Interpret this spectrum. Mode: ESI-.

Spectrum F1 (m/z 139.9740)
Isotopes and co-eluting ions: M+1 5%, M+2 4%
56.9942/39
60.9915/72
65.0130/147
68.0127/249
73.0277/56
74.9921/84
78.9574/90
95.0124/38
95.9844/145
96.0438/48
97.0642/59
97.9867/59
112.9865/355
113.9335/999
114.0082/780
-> Precursor loses CO2 to 95.9844. Elutes at 16.8 min. Energy setting: 35.

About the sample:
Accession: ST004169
